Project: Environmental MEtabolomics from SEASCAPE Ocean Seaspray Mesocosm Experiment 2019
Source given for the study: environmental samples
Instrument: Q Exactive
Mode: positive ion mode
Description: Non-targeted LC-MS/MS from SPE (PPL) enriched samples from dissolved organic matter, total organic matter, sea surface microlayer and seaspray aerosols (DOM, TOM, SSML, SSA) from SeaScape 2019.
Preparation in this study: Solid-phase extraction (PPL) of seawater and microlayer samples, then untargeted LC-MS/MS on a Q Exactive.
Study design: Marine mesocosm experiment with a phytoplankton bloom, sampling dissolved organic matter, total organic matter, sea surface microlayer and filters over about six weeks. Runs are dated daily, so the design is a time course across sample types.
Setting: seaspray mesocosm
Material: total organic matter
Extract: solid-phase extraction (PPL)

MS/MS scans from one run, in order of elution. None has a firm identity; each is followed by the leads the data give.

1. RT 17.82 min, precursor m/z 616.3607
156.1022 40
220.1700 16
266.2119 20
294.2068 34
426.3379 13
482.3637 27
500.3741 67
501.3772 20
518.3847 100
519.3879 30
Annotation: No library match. Formula: undetermined. Neutral losses: H3PO4 to 518.3847. By mass alone: 156.1022 C8H14NO2+.

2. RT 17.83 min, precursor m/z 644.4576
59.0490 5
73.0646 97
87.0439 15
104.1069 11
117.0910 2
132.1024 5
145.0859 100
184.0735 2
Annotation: Likely formula C31H62O12 ([M+NH4]+, ion C31H66NO12+).
Peak formulas, by exact mass: m/z 59.0490 C3H7O+; m/z 73.0646 C4H9O+; m/z 87.0439 C4H7O2+; m/z 145.0859 C7H13O3+

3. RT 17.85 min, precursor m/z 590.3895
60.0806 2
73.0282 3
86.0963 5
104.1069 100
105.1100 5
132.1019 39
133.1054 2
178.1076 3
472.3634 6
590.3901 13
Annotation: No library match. Candidate ion formulas, none certain: C30H56NO10+ (score 0.80, explains 84%). By mass alone: 132.1019 C6H14NO2+, 104.1069 C5H14NO+. Commonly read as 104.1069 (choline), though other structures fit.

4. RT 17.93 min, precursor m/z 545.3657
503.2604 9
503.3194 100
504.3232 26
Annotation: Likely formula C27H54O9 ([M+Na]+, ion C27H54NaO9+). Likely class: Organooxygen compounds. This ion alone may not settle the call.
Peak formulas, by exact mass: m/z 503.3194 C24H48NaO9+

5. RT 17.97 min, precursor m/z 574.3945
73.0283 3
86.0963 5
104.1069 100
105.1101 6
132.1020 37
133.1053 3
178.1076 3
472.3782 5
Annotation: Likely formula C30H55NO9 ([M+H]+, ion C30H56NO9+). A better scan would help confirm this.
Peak formulas, by exact mass: m/z 86.0963 C5H12N+; m/z 104.1069 C5H14NO+; m/z 132.1020 C6H14NO2+

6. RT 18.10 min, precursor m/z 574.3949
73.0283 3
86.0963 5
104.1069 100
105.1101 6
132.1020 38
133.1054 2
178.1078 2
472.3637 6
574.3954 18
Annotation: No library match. Candidate ion formulas, none certain: C30H56NO9+ (score 0.83, explains 81%). Assuming C30H56NO9+: main product ions: 472.3637 C26H50NO6+, 132.1020 C6H14NO2+, 104.1069 C5H14NO+, 86.0963 C5H12N+.

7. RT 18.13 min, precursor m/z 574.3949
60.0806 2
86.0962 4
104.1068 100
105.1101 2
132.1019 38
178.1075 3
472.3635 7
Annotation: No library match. Candidate ion formulas, none certain: C30H56NO9+ (score 0.85, explains 85%). Assuming C30H56NO9+: fragment formulas: 472.3635 C26H50NO6+, 132.1019 C6H14NO2+, 104.1068 C5H14NO+, 86.0962 C5H12N+.

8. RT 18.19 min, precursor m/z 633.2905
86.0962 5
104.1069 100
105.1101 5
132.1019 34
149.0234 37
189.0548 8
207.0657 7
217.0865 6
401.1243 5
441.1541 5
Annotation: Ion formula probably C33H45O12+. This ion alone may not settle the call. Much of the strong signal is not assigned to this ion.

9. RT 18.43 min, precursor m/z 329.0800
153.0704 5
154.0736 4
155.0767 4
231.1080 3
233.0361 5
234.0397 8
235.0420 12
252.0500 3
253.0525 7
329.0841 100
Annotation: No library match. Candidate ion formulas, none certain: C13H17N2O6S+ (score 0.27, explains 53%).

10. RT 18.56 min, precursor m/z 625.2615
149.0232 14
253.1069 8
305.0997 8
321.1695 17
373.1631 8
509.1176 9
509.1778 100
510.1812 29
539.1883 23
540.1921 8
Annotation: Likely formula C32H42O11 ([M+Na]+, ion C32H42NaO11+).
Peak formulas, by exact mass: m/z 149.0232 C8H5O3+; m/z 253.1069 C13H17O5+; m/z 305.0997 C14H18NaO6+; m/z 321.1695 C18H25O5+; m/z 509.1778 C26H30NaO9+; m/z 539.1883 C27H32NaO10+

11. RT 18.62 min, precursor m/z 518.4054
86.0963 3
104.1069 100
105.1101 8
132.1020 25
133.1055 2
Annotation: Tentatively LDGCC 18:0, CCCCCCCCCCCCCCCCCC(=O)OCC(O)COC(OCC[N+](C)(C)C)C(=O)[O-] or a related isomer (C28H55NO7, [M+H]+).
Structure candidates for C28H55NO7 [M+H]+, most likely first: LDGCC 18:0, CCCCCCCCCCCCCCCCCC(=O)OCC(O)COC(OCC[N+](C)(C)C)C(=O)[O-], p=63%; none of these, p=37%
Peak formulas, by exact mass: m/z 104.1069 C5H14NO+; m/z 132.1020 C6H14NO2+

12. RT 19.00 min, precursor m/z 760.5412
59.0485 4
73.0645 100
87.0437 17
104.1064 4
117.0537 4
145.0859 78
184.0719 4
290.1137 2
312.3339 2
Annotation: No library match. Formula: undetermined. By mass alone: 145.0859 C7H13O3+, 87.0437 C4H7O2+, 73.0645 C4H9O+.

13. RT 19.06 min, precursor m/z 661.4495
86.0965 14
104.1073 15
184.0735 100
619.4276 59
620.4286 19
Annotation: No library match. Formula: undetermined. By mass alone: 104.1073 C5H14NO+, 86.0965 C5H12N+. Commonly read as 104.1073 (choline), though other structures fit.

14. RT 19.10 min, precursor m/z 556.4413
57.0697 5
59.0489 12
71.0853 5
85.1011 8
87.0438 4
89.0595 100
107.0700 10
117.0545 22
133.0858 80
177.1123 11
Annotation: Tentatively Octaethylene glycol monododecyl ether, CCCCCCCCCCCCOCCOCCOCCOCCOCCOCCOCCOCCO or a related isomer (C28H58O9, [M+NH4]+). Likely class: Organooxygen compounds.
Structure candidates for C28H58O9 [M+NH4]+, most likely first: Octaethylene glycol monododecyl ether, CCCCCCCCCCCCOCCOCCOCCOCCOCCOCCOCCOCCO, p=55%; none of these, p=45%
Peak formulas, by exact mass: m/z 57.0697 C4H9+; m/z 59.0489 C3H7O+; m/z 71.0853 C5H11+; m/z 85.1011 C6H13+; m/z 89.0595 C4H9O2+; m/z 107.0700 C4H11O3+; m/z 117.0545 C5H9O3+; m/z 133.0858 C6H13O3+; m/z 177.1123 C8H17O4+

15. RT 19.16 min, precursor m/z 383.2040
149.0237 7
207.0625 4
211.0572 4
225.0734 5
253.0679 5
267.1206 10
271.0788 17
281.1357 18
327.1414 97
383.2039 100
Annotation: Likely Tributyl citrate, CCCCOC(=O)CC(O)(CC(=O)OCCCC)C(=O)OCCCC (C18H32O7, [M+Na]+). Likely class: Carboxylic acids and derivatives.
Structure candidates for C18H32O7 [M+Na]+, most likely first: Tributyl citrate, CCCCOC(=O)CC(O)(CC(=O)OCCCC)C(=O)OCCCC, p=87%; tris(2-methylpropyl) 2-hydroxypropane-1,2,3-tricarboxylate, CC(C)COC(=O)CC(O)(CC(=O)OCC(C)C)C(=O)OCC(C)C, p=6%; none of these, p=7%
Peak formulas, by exact mass: m/z 149.0237 C8H5O3+; m/z 207.0625 C9H12NaO4+; m/z 225.0734 C9H14NaO5+; m/z 253.0679 C10H14NaO6+; m/z 267.1206 C12H20NaO5+; m/z 271.0788 C10H16NaO7+; m/z 281.1357 C13H22NaO5+; m/z 327.1414 C14H24NaO7+; m/z 383.2039 C18H32NaO7+ precursor

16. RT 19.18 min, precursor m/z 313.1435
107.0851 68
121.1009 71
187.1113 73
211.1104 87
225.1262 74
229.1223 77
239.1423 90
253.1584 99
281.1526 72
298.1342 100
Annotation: Ion formula probably C19H21O4+.
Peak formulas, by exact mass: m/z 107.0851 C8H11+; m/z 121.1009 C9H13+; m/z 187.1113 C13H15O+; m/z 229.1223 C15H17O2+; m/z 239.1423 C17H19O+

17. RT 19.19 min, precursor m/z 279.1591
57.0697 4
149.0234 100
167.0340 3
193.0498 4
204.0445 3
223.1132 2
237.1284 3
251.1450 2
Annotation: Likely formula C16H22O4 ([M+H]+, ion C16H23O4+).
Structure candidates for C16H22O4 [M+H]+, most likely first: Dibutyl phthalate, CCCCOC(=O)c1ccccc1C(=O)OCCCC, p=30%; Diisobutyl phthalate, CC(C)COC(=O)c1ccccc1C(=O)OCC(C)C, p=17%; none of these, p=53%
Peak formulas, by exact mass: m/z 149.0234 C8H5O3+

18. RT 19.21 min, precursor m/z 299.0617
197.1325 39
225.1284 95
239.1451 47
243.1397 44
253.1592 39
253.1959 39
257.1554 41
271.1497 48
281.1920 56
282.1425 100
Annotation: Ion formula probably C9H15O11+. May be an in-source fragment.

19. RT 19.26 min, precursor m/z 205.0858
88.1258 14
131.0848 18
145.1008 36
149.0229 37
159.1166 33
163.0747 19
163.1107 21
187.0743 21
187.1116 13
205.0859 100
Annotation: Ion formula probably C12H13O3+. May be an in-source fragment.
Peak formulas, by exact mass: m/z 131.0848 C10H11+; m/z 149.0229 C8H5O3+; m/z 163.0747 C10H11O2+; m/z 187.0743 C12H11O2+; m/z 205.0859 C12H13O3+ precursor

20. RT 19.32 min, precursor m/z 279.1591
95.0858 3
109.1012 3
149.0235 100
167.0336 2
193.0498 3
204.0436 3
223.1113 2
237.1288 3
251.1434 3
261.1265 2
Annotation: Likely formula C16H22O4 ([M+H]+, ion C16H23O4+). Likely class: Benzene and substituted derivatives.
Structure candidates for C16H22O4 [M+H]+, most likely first: Dibutyl phthalate, CCCCOC(=O)c1ccccc1C(=O)OCCCC, p=30%; Diisobutyl phthalate, CC(C)COC(=O)c1ccccc1C(=O)OCC(C)C, p=17%; none of these, p=53%
Peak formulas, by exact mass: m/z 149.0235 C8H5O3+

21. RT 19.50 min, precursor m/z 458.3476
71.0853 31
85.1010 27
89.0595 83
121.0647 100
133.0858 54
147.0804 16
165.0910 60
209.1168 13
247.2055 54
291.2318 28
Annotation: Tentatively CCCCCCCCCc1ccc(OCCOCCOCCOCCOCCO)cc1 or a related isomer (C25H44O6, [M+NH4]+). Likely class: Benzene and substituted derivatives.
Structure candidates for C25H44O6 [M+NH4]+, most likely first: CCCCCCCCCc1ccc(OCCOCCOCCOCCOCCO)cc1, p=17%; CCCCCCC(C)(C)c1ccc(OCCOCCOCCOCCOCCO)cc1, p=13%; none of these, p=70%
Peak formulas, by exact mass: m/z 71.0853 C5H11+; m/z 85.1010 C6H13+; m/z 121.0647 C8H9O+; m/z 147.0804 C10H11O+; m/z 165.0910 C10H13O2+; m/z 209.1168 C12H17O3+; m/z 247.2055 C17H27O+

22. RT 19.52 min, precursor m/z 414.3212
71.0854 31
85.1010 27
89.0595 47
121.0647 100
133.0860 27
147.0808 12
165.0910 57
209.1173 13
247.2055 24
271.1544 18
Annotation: Tentatively nonoxynol 4, CCCCCCCCCc1ccc(OCCOCCOCCOCCO)cc1 or a related isomer (C23H40O5, [M+NH4]+).
Structure candidates for C23H40O5 [M+NH4]+, most likely first: CCCCCCC(C)(C)c1ccc(OCCOCCOCCOCCO)cc1, p=30%; nonoxynol 4, CCCCCCCCCc1ccc(OCCOCCOCCOCCO)cc1, p=15%; none of these, p=55%
Peak formulas, by exact mass: m/z 71.0854 C5H11+; m/z 85.1010 C6H13+; m/z 121.0647 C8H9O+; m/z 147.0808 C10H11O+; m/z 165.0910 C10H13O2+; m/z 209.1173 C12H17O3+; m/z 271.1544 C14H23O5+

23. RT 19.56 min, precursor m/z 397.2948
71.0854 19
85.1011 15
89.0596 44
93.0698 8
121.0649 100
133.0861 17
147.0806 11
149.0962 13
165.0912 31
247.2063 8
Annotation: Tentatively nonoxynol 4, CCCCCCCCCc1ccc(OCCOCCOCCOCCO)cc1 or a related isomer (C23H40O5, [M+H]+).
Structure candidates for C23H40O5 [M+H]+, most likely first: CCCCCCC(C)(C)c1ccc(OCCOCCOCCOCCO)cc1, p=17%; nonoxynol 4, CCCCCCCCCc1ccc(OCCOCCOCCOCCO)cc1, p=15%; none of these, p=68%
Peak formulas, by exact mass: m/z 71.0854 C5H11+; m/z 85.1011 C6H13+; m/z 93.0698 C7H9+; m/z 121.0649 C8H9O+; m/z 147.0806 C10H11O+; m/z 149.0962 C10H13O+; m/z 165.0912 C10H13O2+; m/z 247.2063 C17H27O+

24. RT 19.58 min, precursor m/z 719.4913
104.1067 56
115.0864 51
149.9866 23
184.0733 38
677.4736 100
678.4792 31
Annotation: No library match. Formula: undetermined. By mass alone: 115.0864 C5H11N2O+, 104.1067 C5H14NO+. Commonly read as 104.1067 (choline), though other structures fit.

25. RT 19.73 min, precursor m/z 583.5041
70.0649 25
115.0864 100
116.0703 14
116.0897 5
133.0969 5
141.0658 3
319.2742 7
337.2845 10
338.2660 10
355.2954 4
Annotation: Likely formula C34H66N2O5 ([M+H]+, ion C34H67N2O5+). Likely class: Carboxylic acids and derivatives.
Structure candidates for C34H66N2O5 [M+H]+, most likely first: CCCCCCCCCCCCCC(=O)OC(CCCCCCCCCCCC)CC(=O)NC(CCCN)C(=O)O (in silico), p=8%; 5-amino-2-(8-tridecanoyloxyhexadecanoylamino)pentanoic acid, CCCCCCCCCCCCC(=O)OC(CCCCCCCC)CCCCCCC(=O)NC(CCCN)C(=O)O, p=4%; 5-amino-2-(9-dodecanoyloxyheptadecanoylamino)pentanoic acid, CCCCCCCCCCCC(=O)OC(CCCCCCCC)CCCCCCCC(=O)NC(CCCN)C(=O)O, p=4%; none of these, p=84%
Peak formulas, by exact mass: m/z 70.0649 C4H8N+; m/z 115.0864 C5H11N2O+; m/z 116.0703 C5H10NO2+; m/z 133.0969 C5H13N2O2+; m/z 319.2742 C20H35N2O+; m/z 337.2845 C20H37N2O2+; m/z 355.2954 C20H39N2O3+

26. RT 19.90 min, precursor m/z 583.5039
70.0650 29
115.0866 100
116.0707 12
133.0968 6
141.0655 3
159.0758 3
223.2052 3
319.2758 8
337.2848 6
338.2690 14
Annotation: Likely formula C34H66N2O5 ([M+H]+, ion C34H67N2O5+). Likely class: Carboxylic acids and derivatives.
Structure candidates for C34H66N2O5 [M+H]+, most likely first: CCCCCCCCCCCCCC(=O)OC(CCCCCCCCCCCC)CC(=O)NC(CCCN)C(=O)O (in silico), p=8%; 5-amino-2-(8-tridecanoyloxyhexadecanoylamino)pentanoic acid, CCCCCCCCCCCCC(=O)OC(CCCCCCCC)CCCCCCC(=O)NC(CCCN)C(=O)O, p=4%; 5-amino-2-(9-dodecanoyloxyheptadecanoylamino)pentanoic acid, CCCCCCCCCCCC(=O)OC(CCCCCCCC)CCCCCCCC(=O)NC(CCCN)C(=O)O, p=4%; none of these, p=84%
Peak formulas, by exact mass: m/z 70.0650 C4H8N+; m/z 115.0866 C5H11N2O+; m/z 116.0707 C5H10NO2+; m/z 133.0968 C5H13N2O2+; m/z 337.2848 C20H37N2O2+; m/z 338.2690 C20H36NO3+

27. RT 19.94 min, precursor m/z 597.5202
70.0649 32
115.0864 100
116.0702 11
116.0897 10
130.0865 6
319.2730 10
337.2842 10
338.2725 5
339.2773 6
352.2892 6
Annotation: Likely formula C35H68N2O5 ([M+H]+, ion C35H69N2O5+). Likely class: Carboxylic acids and derivatives.
Structure candidates for C35H68N2O5 [M+H]+, most likely first: CCCCCCCCCCCCC(CC(=O)NC(CCCN)C(=O)O)OC(=O)CCCCCCCCCCCC(C)C (in silico), p=10%; CC(C)CCCCCCCCCCCC(=O)OC(CCCCCCCCCC(C)C)CC(=O)NC(CCCN)C(=O)O (in silico), p=5%; CCCCCCCCCCCCCCC(=O)OC(CCCCCCC)CCCCCCC(=O)NC(CCCN)C(=O)O, p=3%; 5-amino-2-(9-undecanoyloxynonadecanoylamino)pentanoic acid, CCCCCCCCCCC(=O)OC(CCCCCCCCCC)CCCCCCCC(=O)NC(CCCN)C(=O)O, p=3%; none of these, p=79%
Peak formulas, by exact mass: m/z 70.0649 C4H8N+; m/z 115.0864 C5H11N2O+; m/z 116.0702 C5H10NO2+; m/z 130.0865 C6H12NO2+; m/z 337.2842 C20H37N2O2+

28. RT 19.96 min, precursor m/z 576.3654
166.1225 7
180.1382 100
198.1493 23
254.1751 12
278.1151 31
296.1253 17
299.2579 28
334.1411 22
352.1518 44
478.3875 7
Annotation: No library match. Candidate ion formulas, none certain: C29H55NO8P+ (score 0.36, explains 97%). By mass alone: 166.1225 C10H16NO+.

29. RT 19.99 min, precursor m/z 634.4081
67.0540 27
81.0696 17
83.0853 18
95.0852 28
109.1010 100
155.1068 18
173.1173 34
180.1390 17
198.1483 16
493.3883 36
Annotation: Ion formula probably C32H61NO9P+.
Peak formulas, by exact mass: m/z 67.0540 C5H7+; m/z 81.0696 C6H9+; m/z 83.0853 C6H11+; m/z 95.0852 C7H11+; m/z 109.1010 C8H13+; m/z 155.1068 C9H15O2+; m/z 173.1173 C9H17O3+; m/z 180.1390 C11H18NO+; m/z 198.1483 C11H20NO2+; m/z 493.3883 C30H53O5+

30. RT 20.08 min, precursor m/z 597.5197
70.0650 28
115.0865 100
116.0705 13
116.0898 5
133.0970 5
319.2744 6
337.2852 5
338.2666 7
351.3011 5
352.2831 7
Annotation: Likely formula C35H68N2O5 ([M+H]+, ion C35H69N2O5+). Likely class: Carboxylic acids and derivatives.
Structure candidates for C35H68N2O5 [M+H]+, most likely first: CCCCCCCCCCCCC(CC(=O)NC(CCCN)C(=O)O)OC(=O)CCCCCCCCCCCC(C)C (in silico), p=10%; CC(C)CCCCCCCCCCCC(=O)OC(CCCCCCCCCC(C)C)CC(=O)NC(CCCN)C(=O)O (in silico), p=5%; CCCCCCCCCCCCCCC(=O)OC(CCCCCCC)CCCCCCC(=O)NC(CCCN)C(=O)O, p=3%; 5-amino-2-(9-undecanoyloxynonadecanoylamino)pentanoic acid, CCCCCCCCCCC(=O)OC(CCCCCCCCCC)CCCCCCCC(=O)NC(CCCN)C(=O)O, p=3%; none of these, p=79%
Peak formulas, by exact mass: m/z 70.0650 C4H8N+; m/z 115.0865 C5H11N2O+; m/z 116.0705 C5H10NO2+; m/z 133.0970 C5H13N2O2+; m/z 319.2744 C20H35N2O+; m/z 337.2852 C20H37N2O2+; m/z 351.3011 C21H39N2O2+
